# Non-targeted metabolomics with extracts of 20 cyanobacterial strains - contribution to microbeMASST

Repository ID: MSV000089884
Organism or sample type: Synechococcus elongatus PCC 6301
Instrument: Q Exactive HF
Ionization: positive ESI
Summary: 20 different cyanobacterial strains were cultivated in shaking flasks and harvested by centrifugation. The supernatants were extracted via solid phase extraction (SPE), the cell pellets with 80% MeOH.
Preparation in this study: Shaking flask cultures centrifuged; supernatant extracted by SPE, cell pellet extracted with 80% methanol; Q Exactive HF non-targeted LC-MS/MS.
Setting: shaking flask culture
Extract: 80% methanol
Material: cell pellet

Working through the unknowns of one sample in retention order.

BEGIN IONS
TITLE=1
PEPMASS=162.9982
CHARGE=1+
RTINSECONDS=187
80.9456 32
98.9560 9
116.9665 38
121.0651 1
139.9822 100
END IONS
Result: Likely inorganic or metal-containing ion. Estimated probability 0.80.

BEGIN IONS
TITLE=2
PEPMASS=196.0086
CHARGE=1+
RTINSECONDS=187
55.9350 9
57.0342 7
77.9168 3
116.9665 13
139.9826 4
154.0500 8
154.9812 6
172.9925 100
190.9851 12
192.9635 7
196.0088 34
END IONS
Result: Likely inorganic or metal-containing ion. Estimated probability 0.80.

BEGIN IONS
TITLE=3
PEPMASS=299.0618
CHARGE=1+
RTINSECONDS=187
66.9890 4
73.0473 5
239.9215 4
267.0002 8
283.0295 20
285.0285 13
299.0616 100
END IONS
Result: Likely metal adduct ion. Estimated probability 0.52.

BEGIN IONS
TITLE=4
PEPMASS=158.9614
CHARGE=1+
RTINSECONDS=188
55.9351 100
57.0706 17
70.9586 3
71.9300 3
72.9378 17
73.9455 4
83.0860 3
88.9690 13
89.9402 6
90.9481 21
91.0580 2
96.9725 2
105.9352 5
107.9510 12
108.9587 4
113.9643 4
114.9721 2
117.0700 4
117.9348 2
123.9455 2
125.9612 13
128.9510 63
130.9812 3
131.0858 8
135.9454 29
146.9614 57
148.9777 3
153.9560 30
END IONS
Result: Likely inorganic or metal-containing ion. Estimated probability 0.80.

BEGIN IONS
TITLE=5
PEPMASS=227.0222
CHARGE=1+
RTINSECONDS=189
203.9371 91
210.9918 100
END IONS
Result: Likely inorganic or metal-containing ion. This scan alone may not settle the call. Estimated probability 0.78.

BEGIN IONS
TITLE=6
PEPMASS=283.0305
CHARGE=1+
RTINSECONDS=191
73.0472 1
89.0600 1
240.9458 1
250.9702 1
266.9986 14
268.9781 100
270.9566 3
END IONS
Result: Likely inorganic or metal-containing ion. Estimated probability 0.80.

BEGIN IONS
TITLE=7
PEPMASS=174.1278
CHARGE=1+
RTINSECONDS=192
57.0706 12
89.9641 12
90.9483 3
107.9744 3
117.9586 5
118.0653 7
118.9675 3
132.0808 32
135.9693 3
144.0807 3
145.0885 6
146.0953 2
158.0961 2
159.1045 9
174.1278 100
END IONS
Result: Peaks explained: 158.0961 C11H12N+, 144.0807 C10H10N+, 132.0808 C9H10N+, 118.0653 C8H8N+, 57.0706 C4H9+. [M+H]+ of C12H15N; best candidate, uncertain: 2,2,4-Trimethyl-1,2-dihydroquinoline, CC1=CC(C)(C)Nc2ccccc21. Estimated probability 0.61.
Chance of each structure for C12H15N [M+H]+: 2,2,4-Trimethyl-1,2-dihydroquinoline, CC1=CC(C)(C)Nc2ccccc21, p=0.61; 3-tert-butyl-1H-indole, CC(C)(C)c1c[nH]c2ccccc12, p=0.06; 2-tert-butyl-3H-indole, CC(C)(C)C1=Nc2ccccc2C1, p=0.04; something else, p=0.29

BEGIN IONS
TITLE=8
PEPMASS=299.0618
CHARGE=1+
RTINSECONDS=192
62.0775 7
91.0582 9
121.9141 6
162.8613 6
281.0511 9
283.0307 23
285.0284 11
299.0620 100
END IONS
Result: Likely metal adduct ion. Estimated probability 0.52.

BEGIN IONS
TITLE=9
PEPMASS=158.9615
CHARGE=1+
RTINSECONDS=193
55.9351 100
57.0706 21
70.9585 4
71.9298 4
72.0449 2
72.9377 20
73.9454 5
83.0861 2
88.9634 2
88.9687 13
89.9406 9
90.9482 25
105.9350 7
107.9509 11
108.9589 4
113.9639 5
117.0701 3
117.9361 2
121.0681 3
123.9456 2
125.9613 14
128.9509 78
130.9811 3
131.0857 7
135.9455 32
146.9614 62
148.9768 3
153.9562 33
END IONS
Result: Likely inorganic or metal-containing ion. Estimated probability 0.80.

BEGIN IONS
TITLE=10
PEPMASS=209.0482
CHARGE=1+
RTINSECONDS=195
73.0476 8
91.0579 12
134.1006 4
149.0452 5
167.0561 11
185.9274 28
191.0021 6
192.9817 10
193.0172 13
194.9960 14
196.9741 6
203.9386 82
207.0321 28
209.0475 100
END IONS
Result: Likely inorganic or metal-containing ion. This scan alone may not settle the call. Estimated probability 0.78.

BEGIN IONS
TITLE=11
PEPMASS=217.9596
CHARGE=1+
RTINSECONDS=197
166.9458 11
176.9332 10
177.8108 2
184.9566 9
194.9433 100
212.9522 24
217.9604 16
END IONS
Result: Likely inorganic or metal-containing ion. Estimated probability 0.80.

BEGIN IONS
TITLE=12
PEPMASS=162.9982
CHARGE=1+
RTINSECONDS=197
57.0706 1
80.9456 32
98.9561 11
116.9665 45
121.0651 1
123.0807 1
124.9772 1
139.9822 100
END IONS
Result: Likely inorganic or metal-containing ion. Estimated probability 0.80.

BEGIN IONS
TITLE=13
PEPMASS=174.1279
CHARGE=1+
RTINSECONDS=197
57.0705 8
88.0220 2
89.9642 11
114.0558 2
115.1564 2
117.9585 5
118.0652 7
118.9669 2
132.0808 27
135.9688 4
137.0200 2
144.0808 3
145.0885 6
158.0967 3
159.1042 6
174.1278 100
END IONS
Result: Fragment formulas: 132.0808 C9H10N+, 57.0705 C4H9+. [M+H]+ of C12H15N; best candidate, uncertain: 2,2,4-Trimethyl-1,2-dihydroquinoline, CC1=CC(C)(C)Nc2ccccc21. Estimated probability 0.60.
Chance of each structure for C12H15N [M+H]+: 2,2,4-Trimethyl-1,2-dihydroquinoline, CC1=CC(C)(C)Nc2ccccc21, p=0.60; 3-tert-butyl-1H-indole, CC(C)(C)c1c[nH]c2ccccc12, p=0.06; 2-tert-butyl-3H-indole, CC(C)(C)C1=Nc2ccccc2C1, p=0.04; something else, p=0.30

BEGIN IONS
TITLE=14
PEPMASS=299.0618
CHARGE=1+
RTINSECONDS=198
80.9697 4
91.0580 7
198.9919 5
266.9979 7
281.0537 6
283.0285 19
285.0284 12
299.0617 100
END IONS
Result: Likely metal adduct ion. Estimated probability 0.52.

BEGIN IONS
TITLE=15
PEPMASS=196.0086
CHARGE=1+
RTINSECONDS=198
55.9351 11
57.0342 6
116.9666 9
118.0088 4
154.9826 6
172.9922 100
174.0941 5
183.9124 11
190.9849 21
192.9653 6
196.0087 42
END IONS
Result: Likely inorganic or metal-containing ion. Estimated probability 0.80.

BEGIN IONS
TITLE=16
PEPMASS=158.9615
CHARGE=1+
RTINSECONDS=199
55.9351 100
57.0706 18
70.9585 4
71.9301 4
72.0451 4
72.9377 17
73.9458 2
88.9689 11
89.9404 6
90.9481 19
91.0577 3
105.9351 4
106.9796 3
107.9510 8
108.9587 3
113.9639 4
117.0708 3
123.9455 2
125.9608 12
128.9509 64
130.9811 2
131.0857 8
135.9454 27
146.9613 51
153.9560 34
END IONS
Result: Likely inorganic or metal-containing ion. Estimated probability 0.80.

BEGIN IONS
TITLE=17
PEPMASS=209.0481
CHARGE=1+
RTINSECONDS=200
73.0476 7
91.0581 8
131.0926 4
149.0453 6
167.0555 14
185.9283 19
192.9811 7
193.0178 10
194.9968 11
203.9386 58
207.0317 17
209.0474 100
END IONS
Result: Likely inorganic or metal-containing ion. This scan alone may not settle the call. Estimated probability 0.78.

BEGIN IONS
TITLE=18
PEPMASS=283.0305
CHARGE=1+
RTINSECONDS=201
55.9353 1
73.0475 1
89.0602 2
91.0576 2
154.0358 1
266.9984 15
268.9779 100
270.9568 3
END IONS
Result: Likely inorganic or metal-containing ion. Estimated probability 0.80.

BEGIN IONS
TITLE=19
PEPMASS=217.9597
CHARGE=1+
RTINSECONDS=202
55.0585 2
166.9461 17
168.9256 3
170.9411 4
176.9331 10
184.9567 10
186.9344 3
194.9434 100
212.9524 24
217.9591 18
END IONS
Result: Likely inorganic or metal-containing ion. Estimated probability 0.80.
